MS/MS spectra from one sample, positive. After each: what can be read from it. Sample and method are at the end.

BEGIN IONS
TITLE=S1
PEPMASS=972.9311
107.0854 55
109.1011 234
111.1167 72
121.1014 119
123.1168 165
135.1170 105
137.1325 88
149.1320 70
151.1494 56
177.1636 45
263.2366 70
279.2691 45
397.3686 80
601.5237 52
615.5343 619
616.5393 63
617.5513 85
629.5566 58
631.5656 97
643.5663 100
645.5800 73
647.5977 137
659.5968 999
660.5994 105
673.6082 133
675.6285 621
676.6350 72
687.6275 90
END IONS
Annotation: Best ion formula, uncertain: C63H122NO5+. This ion alone may not settle the call. The spectrum may be mixed. RT 21.6 min. Collision energy 30.
Peaks:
  m/z 687.6275 C45H83O4+
  m/z 675.6285 C44H83O4+
  m/z 659.5968 C43H79O4+
  m/z 647.5977 C42H79O4+
  m/z 645.5800 C42H77O4+
  m/z 631.5656 C41H75O4+
  m/z 263.2366 C18H31O+
  m/z 177.1636 C13H21+
  m/z 149.1320 C11H17+
  m/z 137.1325 C10H17+
  m/z 135.1170 C10H15+
  m/z 123.1168 C9H15+
  m/z 121.1014 C9H13+
  m/z 111.1167 C8H15+
  m/z 109.1011 C8H13+
  m/z 107.0854 C8H11+

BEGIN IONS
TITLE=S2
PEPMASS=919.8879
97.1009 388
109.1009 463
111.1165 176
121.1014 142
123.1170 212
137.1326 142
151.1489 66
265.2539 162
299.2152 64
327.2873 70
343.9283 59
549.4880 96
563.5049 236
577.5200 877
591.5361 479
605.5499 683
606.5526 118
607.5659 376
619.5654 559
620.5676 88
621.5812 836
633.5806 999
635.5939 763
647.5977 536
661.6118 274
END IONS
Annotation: Best ion formula, uncertain: C59H116NO5+. RT 21.6 min. Collision energy 30.

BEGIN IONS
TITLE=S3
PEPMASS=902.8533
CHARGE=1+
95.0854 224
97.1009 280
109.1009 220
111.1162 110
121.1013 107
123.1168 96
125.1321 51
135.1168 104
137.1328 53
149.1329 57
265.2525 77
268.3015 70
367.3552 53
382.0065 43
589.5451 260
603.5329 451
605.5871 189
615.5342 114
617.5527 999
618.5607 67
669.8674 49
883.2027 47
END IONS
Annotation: Ion formula C58H112NO5+; adduct and structure open. RT 21.6 min. Collision energy 30.
Peaks:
  m/z 605.5871 C40H77O3+
  m/z 603.5329 C39H71O4+
  m/z 265.2525 C18H33O+
  m/z 149.1329 C11H17+
  m/z 137.1328 C10H17+
  m/z 135.1168 C10H15+
  m/z 125.1321 C9H17+
  m/z 123.1168 C9H15+
  m/z 121.1013 C9H13+
  m/z 111.1162 C8H15+
  m/z 109.1009 C8H13+
  m/z 97.1009 C7H13+
  m/z 95.0854 C7H11+

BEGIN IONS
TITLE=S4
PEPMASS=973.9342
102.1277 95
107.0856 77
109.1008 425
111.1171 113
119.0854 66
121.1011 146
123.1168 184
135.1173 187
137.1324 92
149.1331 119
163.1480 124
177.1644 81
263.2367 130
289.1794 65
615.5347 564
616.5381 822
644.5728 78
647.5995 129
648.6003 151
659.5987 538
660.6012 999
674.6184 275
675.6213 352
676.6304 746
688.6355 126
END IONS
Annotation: Low-mass fragments fit 163.1480 C12H19+, 137.1324 C10H17+, 123.1168 C9H15+, 121.1011 C9H13+, 119.0854 C9H11+, 111.1171 C8H15+, 109.1008 C8H13+, 107.0856 C8H11+, 102.1277 C6H16N+. The spectrum may be mixed. RT 21.6 min. Collision energy 30.

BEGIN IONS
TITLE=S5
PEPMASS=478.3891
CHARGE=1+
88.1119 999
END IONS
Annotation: Ion formula C29H52NO4+; adduct and structure open. RT 21.6 min. Collision energy 30.
Peaks:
  m/z 88.1119 C5H14N+

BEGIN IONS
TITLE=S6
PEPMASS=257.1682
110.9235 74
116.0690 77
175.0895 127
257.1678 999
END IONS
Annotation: Ion formula C13H25N2OS+; adduct and structure open. This scan alone may not settle the call. RT 21.6 min. Collision energy 30.

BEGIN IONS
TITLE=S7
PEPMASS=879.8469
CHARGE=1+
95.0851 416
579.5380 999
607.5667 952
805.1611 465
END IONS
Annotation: Ion formula C55H111N2O5+; adduct and structure open. This ion alone may not settle the call. RT 21.6 min. Collision energy 30.

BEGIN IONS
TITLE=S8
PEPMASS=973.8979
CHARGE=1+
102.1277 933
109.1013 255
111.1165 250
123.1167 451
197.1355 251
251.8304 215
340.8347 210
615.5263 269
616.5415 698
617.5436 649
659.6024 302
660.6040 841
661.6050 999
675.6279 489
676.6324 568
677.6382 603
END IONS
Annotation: Ion formula C62H118NO6+; adduct and structure open. What was isolated is the M+1 isotope of that ion. RT 21.6 min. Collision energy 30.

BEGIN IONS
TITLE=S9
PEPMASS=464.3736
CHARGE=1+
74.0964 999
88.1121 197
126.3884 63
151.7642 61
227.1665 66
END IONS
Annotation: Best ion formula, uncertain: C28H50NO4+. RT 21.6 min. Collision energy 30.
Peaks:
  m/z 88.1121 C5H14N+
  m/z 74.0964 C4H12N+

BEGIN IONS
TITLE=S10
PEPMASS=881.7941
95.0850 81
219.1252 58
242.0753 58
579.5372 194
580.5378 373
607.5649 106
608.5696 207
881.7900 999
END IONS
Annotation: Ion formula C56H106NaO5+; adduct and structure open. This ion alone may not settle the call. The spectrum may be mixed. RT 21.6 min. Collision energy 30.

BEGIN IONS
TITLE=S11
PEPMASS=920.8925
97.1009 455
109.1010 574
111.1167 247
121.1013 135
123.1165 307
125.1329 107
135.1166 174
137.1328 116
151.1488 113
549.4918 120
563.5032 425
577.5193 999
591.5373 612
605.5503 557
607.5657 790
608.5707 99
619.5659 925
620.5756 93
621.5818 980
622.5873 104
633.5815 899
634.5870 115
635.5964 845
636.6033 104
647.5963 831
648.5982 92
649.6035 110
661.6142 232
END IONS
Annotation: Best ion formula, uncertain: C59H116NO5+. The spectrum may be mixed. RT 21.6 min. Collision energy 30.

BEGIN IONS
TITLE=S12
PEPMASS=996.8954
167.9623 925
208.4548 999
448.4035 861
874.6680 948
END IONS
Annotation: Best ion formula, uncertain: C64H118NO6+. Much of the strong signal is not assigned to this ion. RT 21.6 min. Collision energy 30.

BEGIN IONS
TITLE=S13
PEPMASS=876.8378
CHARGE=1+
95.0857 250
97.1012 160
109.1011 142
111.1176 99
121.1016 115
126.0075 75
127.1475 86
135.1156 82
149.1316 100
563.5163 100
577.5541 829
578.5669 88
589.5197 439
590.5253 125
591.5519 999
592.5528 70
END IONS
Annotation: Best ion formula, uncertain: C56H110NO5+. RT 21.6 min. Collision energy 30.

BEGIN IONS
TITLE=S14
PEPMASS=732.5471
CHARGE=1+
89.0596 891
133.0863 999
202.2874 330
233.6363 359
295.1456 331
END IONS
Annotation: C36H78NO13+; most likely C36H74O13 as [M+NH4]+. No structure assigned. RT 21.6 min. Collision energy 30.
Ranked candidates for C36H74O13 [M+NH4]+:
  CCCCCCCCCCCCOCCOCCOCCOCCOCCOCCOCCOCCOCCOCCOCCOCCO (0.26)
  CCCCCCOCCOCCOCCOCCOCCOCCOCCOCCOCCOCCOCCOCCOCCCCCC (0.04)
  CCCCCCCOCCOCCOCCOCCOCCOCCOCCOCCOCCOCCOCCOCCOCCCCC (0.03)
  other (0.67)
Peaks:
  m/z 133.0863 C6H13O3+
  m/z 89.0596 C4H9O2+

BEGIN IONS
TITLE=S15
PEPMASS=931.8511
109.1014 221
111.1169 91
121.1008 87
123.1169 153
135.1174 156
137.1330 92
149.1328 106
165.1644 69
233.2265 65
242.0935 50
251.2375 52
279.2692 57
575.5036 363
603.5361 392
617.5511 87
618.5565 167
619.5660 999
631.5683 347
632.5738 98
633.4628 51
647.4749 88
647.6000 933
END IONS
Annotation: Best ion formula, uncertain: C59H112NO6+. The spectrum may be mixed. RT 21.6 min. Collision energy 30.

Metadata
Sample origin: Caenorhabditis elegans
MS platform: Thermo Orbitrap ID-X Tribrid
Study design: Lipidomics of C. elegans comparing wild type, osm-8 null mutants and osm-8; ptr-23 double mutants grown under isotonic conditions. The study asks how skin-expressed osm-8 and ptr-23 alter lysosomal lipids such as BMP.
Sample: time: day 1 adult; material: whole worms (day 1 adults); medium: NGM plates with OP50, 51 mM NaCl; genotype: osm-8(dr170) mutant; method: positive mode lipidomics, C18
Title: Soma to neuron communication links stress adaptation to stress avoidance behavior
